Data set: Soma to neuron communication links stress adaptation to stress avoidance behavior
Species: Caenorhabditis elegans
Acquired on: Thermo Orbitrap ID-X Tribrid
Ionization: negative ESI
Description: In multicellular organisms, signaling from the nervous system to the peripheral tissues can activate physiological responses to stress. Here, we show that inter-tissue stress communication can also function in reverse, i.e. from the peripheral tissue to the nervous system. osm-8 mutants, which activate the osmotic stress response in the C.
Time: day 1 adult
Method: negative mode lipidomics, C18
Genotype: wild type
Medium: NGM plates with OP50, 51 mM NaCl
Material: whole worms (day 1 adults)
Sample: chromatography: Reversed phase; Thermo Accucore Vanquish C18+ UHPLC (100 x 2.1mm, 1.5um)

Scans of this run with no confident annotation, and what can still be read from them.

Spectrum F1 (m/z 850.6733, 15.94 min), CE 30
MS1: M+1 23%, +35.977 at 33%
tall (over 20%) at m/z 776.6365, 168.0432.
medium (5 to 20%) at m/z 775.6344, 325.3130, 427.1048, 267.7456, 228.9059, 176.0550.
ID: Best ion formula, uncertain: C46H94N2O9P-. What was isolated is the M+1 isotope of that ion.

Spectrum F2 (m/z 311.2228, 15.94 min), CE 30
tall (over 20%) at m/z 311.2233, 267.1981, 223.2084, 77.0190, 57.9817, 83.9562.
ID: Best ion formula, uncertain: C18H31O4-. The spectrum may be mixed.

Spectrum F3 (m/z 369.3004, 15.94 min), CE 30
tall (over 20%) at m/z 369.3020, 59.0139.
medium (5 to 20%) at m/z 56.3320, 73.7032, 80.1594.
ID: Ion formula C22H41O4-; adduct and structure open. This scan alone may not settle the call. The spectrum may be mixed.

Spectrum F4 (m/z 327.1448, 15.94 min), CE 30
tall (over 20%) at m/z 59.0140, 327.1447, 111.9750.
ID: Best ion formula, uncertain: C16H23O7-. This scan alone may not settle the call. The spectrum may be mixed.
Annotated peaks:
  59.0140 = C2H3O2-
  327.1447 = C16H23O7- (precursor)

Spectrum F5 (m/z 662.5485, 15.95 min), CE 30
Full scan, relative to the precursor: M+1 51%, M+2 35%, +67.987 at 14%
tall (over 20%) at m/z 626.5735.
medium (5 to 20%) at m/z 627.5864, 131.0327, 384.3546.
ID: Best ion formula, uncertain: C38H77ClNO5-. This ion alone may not settle the call.
Annotated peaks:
  626.5735 = C38H76NO5- loss of HCl

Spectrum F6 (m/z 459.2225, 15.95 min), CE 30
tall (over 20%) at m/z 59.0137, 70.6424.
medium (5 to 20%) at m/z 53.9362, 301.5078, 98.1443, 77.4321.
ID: Best ion formula, uncertain: C22H35O10-. This scan alone may not settle the call. The spectrum may be mixed.
Annotated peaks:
  59.0137 = C2H3O2-

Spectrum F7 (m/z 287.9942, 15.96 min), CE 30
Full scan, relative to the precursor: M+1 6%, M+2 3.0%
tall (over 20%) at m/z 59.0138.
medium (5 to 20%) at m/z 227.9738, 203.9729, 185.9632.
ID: Mass differences fit C2H4O2 to 227.9738. Tentative formulas, best first: C8H8N3O5P2-, score 0.64; C6H11NO8PS-, score 0.21. If right, neutral C8H9N3O5P2, [M-H]-. Assuming C8H8N3O5P2-: fragment formulas: 227.9738 C6H4N3O3P2-, 203.9729 C4H4N3O3P2-, 59.0138 C2H3O2-.

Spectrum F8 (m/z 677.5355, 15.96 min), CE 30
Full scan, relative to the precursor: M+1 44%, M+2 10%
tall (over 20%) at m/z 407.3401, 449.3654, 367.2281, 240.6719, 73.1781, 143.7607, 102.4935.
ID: Best ion formula, uncertain: C41H73O7-. Much of the strong signal is not assigned to this ion.

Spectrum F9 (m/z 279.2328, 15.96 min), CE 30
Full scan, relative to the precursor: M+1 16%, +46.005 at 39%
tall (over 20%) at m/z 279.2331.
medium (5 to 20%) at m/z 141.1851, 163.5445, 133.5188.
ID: Ion formula C18H31O2-; adduct and structure open. May be an in-source fragment.

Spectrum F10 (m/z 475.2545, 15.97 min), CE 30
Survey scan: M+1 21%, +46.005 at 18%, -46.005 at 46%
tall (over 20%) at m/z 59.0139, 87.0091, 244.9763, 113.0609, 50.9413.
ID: Ion formula C23H39O10-; adduct and structure open. This scan alone may not settle the call.
Annotated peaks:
  59.0139 = C2H3O2-
  87.0091 = C3H3O3-
  113.0609 = C6H9O2-

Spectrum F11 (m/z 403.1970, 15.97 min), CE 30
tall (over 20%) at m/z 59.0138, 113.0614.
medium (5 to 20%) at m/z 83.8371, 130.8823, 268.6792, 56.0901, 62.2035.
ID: Best ion formula, uncertain: C19H31O9-. The spectrum may be mixed.
Annotated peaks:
  59.0138 = C2H3O2-
  113.0614 = C6H9O2-

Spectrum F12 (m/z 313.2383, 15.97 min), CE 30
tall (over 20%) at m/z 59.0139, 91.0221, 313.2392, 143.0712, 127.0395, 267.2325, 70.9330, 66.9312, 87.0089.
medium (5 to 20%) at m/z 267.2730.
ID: Best ion formula, uncertain: C18H33O4-. The spectrum may be mixed.
Annotated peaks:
  59.0139 = C2H3O2-
  87.0089 = C3H3O3-
  127.0395 = C6H7O3- loss of C12H26O
  143.0712 = C7H11O3- loss of C11H22O
  267.2325 = C17H31O2- loss of CH2O2
  313.2392 = C18H33O4- (precursor)

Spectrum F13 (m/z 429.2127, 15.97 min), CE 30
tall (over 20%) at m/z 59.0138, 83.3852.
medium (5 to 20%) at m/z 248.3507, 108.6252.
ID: Ion formula C21H33O9-; adduct and structure open. This scan alone may not settle the call. The spectrum may be mixed.
Annotated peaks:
  59.0138 = C2H3O2-

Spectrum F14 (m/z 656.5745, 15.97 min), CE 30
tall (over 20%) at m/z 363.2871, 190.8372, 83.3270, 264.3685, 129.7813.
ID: Best ion formula, uncertain: C39H76NO6-. What was isolated is the M+2 isotope of that ion.

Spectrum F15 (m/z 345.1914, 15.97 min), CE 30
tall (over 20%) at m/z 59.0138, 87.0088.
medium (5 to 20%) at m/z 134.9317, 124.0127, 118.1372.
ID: Best ion formula, uncertain: C17H29O7-. The spectrum may be mixed.
Annotated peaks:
  59.0138 = C2H3O2-
  87.0088 = C3H3O3-

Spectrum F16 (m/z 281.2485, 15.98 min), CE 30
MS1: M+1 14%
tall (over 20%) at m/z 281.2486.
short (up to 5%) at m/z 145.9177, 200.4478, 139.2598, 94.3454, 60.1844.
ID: Best ion formula, uncertain: C18H33O2-. This scan alone may not settle the call.

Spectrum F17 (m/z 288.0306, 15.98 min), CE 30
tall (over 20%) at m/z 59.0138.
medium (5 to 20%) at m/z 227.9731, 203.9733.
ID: Tentative formulas, best first: C11H12Cl2N3O2-, score 0.51. If right, neutral C11H13Cl2N3O2, [M-H]-. Assuming C11H12Cl2N3O2-: peaks explained: 227.9731 C8H4Cl2N3O-, 203.9733 C6H4Cl2N3O-, 59.0138 C2H3O2-. The spectrum may be mixed.

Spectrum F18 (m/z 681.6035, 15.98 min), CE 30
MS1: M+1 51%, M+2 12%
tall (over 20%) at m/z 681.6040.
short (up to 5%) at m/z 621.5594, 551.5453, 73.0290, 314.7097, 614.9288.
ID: Reads as inorganic or metal-containing ion.

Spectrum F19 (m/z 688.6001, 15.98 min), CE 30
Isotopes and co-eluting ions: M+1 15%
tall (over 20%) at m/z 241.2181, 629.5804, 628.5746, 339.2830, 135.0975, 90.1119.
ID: Best ion formula, uncertain: C40H80NO7-. What was isolated is the M+2 isotope of that ion.

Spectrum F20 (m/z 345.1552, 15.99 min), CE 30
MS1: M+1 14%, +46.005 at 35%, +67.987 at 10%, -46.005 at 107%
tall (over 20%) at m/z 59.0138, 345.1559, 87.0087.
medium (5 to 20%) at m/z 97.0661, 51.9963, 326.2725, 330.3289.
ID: Best ion formula, uncertain: C16H25O8-.
Annotated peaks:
  51.9963 = C3O-•
  59.0138 = C2H3O2-
  87.0087 = C3H3O3-
  97.0661 = C6H9O-
  345.1559 = C16H25O8- (precursor)

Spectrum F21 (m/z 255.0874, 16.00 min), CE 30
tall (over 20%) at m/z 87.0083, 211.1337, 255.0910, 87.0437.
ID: Best ion formula, uncertain: C12H15O6-. The spectrum may be mixed.

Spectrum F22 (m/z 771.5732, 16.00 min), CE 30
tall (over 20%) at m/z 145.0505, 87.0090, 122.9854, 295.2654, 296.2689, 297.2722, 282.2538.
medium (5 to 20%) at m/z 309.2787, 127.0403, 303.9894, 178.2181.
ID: Likely the lipid PE 38:2 (C43H82NO8P, [M-H]-). What was isolated is the M+1 isotope of that ion.
